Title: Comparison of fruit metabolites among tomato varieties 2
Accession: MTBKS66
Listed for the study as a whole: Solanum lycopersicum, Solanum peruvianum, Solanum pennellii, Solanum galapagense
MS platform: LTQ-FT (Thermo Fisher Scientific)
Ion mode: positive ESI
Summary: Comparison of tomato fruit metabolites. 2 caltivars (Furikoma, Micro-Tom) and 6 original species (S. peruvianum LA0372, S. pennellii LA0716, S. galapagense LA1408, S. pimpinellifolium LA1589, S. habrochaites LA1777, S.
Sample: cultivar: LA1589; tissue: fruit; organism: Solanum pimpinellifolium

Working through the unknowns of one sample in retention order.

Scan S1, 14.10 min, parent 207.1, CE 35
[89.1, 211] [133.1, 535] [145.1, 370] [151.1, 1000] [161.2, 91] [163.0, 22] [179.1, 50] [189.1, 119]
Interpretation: Ion formula probably C11H15N2O2+. Another ion of the same compound would help confirm this.

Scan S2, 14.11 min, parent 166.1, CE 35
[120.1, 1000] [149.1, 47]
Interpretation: Ion formula probably C9H12NO2+. This scan alone may not settle the call.

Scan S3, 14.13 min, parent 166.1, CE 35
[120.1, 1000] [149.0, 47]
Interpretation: The ion is C9H12NO2+. This scan alone may not settle the call.

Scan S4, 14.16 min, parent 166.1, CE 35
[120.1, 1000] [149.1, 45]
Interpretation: Ion formula probably C9H12NO2+. This scan alone may not settle the call.

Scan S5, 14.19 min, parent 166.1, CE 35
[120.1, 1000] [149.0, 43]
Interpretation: The ion is C9H12NO2+. This scan alone may not settle the call.

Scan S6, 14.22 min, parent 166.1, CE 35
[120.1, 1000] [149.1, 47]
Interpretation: Ion formula probably C9H12NO2+.

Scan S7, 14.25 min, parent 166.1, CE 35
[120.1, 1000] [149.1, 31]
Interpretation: The ion is C9H12NO2+. This scan alone may not settle the call.

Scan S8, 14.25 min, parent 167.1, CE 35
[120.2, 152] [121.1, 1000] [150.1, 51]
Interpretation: Ion formula probably C9H12NO2+. The selected precursor is its M+1 isotope peak.

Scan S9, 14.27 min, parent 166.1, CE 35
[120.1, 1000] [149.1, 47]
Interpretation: Ion formula probably C9H12NO2+.

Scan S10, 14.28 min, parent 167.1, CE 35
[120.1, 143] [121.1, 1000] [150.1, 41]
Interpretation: Ion formula probably C9H12NO2+. The selected precursor is its M+1 isotope peak.

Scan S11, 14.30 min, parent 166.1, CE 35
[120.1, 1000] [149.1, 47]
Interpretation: Ion formula probably C9H12NO2+. This scan alone may not settle the call.

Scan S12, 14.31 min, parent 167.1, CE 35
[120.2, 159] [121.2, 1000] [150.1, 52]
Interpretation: Ion formula probably C9H12NO2+. The selected precursor is its M+1 isotope peak.

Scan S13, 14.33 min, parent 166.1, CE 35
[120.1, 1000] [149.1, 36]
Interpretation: Ion formula probably C9H12NO2+. This scan alone may not settle the call.

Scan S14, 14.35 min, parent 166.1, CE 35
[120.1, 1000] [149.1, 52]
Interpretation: Ion formula probably C9H12NO2+. This scan alone may not settle the call.

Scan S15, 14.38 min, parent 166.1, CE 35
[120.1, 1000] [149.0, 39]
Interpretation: Ion formula probably C9H12NO2+. This scan alone may not settle the call.

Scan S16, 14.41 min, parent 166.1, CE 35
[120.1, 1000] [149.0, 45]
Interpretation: Ion formula probably C9H12NO2+. This scan alone may not settle the call.

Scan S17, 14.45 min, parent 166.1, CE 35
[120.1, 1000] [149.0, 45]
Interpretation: Ion formula probably C9H12NO2+. This scan alone may not settle the call.

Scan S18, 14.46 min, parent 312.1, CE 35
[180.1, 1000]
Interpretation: Ion formula probably C12H18N5O5+. This scan alone may not settle the call.

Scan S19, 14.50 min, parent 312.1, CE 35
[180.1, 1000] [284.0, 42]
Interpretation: Ion formula probably C12H18N5O5+. This scan alone may not settle the call.
Candidates for C12H17N5O5 [M+H]+, with the chance of each: 0.26 N2,N2-Dimethylguanosine, CN(C)c1nc2c(ncn2C2OC(CO)C(O)C2O)c(=O)[nH]1; 0.04 OCCNc1ncnc2c1ncn2C1OC(CO)C(O)C1O; 0.03 CCNc1nc2c(ncn2C2OC(CO)C(O)C2O)c(=O)[nH]1; 0.67 other

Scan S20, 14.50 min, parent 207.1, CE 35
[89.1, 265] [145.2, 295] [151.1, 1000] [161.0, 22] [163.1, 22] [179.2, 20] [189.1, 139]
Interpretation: The ion is C11H15N2O2+. Another ion of the same compound would help confirm this.

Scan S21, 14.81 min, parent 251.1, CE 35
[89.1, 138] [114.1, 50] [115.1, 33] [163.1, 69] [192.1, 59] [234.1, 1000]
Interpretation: Ion formula probably C13H19N2O3+. This scan alone may not settle the call.

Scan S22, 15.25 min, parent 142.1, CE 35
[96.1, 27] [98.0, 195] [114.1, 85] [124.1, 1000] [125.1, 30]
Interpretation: The ion is C6H12N3O+. This scan alone may not settle the call.

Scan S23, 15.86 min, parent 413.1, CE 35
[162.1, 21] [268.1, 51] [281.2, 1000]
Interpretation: Ion formula probably C15H21N6O8+. This scan alone may not settle the call.

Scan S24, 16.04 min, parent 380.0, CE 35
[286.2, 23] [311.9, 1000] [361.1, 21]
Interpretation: Reads as inorganic or metal-containing ion. This scan alone may not settle the call.

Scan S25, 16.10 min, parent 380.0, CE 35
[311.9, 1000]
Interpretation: Reads as inorganic or metal-containing ion. This scan alone may not settle the call.

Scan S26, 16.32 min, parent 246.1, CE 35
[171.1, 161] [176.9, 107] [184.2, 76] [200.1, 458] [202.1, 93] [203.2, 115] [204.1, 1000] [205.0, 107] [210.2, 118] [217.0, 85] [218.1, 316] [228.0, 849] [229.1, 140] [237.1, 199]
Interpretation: Ion formula probably C13H16N3O2+. This scan alone may not settle the call.

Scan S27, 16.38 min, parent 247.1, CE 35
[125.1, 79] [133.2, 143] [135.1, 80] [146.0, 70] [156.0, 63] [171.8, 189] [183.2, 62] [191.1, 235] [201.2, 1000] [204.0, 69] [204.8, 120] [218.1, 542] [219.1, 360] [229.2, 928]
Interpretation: Ion formula probably C13H16N3O2+. The selected precursor is its M+1 isotope peak.

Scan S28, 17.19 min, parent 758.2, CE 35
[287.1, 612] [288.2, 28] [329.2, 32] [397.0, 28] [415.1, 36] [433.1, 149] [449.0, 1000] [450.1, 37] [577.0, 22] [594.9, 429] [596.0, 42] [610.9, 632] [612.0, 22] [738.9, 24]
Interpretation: Ion formula probably C33H41O20+. The selected precursor is its M+1 isotope peak.

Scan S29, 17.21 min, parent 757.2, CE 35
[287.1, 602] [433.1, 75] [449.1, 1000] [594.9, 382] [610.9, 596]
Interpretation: The ion is C33H41O20+. This scan alone may not settle the call.
